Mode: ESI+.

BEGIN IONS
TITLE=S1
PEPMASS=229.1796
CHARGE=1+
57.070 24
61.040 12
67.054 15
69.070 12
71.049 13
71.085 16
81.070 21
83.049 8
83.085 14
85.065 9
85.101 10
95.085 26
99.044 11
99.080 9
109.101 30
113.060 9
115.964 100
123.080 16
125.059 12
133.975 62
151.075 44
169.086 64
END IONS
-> Ion formula probably C13H25O3+. Some main peaks are unassigned, so the spectrum may be mixed. It comes off at 11 s.

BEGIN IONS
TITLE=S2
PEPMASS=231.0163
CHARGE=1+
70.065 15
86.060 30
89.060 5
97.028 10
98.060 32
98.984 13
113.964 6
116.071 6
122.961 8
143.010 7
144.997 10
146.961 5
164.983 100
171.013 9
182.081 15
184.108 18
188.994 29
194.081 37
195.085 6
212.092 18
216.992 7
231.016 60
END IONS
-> By mass alone: 98.060 C5H8NO+, 97.028 C5H5O2+, 89.060 C4H9O2+. Formula: undetermined. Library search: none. It comes off at 23 s.

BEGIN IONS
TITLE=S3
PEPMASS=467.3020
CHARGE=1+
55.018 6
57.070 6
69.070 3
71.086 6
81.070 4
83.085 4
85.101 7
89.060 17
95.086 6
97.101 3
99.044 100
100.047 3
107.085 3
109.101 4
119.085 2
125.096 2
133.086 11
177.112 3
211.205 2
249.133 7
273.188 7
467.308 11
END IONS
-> Ion formula probably C27H39N4O3+. Another ion of the same compound would help confirm this. Estimated probability 0.56. It comes off at 379 s.
Annotated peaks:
  99.044 C5H7O2+
  95.086 C7H11+
  85.101 C6H13+
  83.085 C6H11+
  71.086 C5H11+
  57.070 C4H9+
  55.018 C3H3O+

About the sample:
Source given for the study: built environment
MS platform: Q Exactive
This injection: material: metal surface swab; method: C18 positive ESI Q Exactive Plus; setting: teaching building; surface location: floor_addIfOfficeOrLab; extract: 50% ethanol
Dataset: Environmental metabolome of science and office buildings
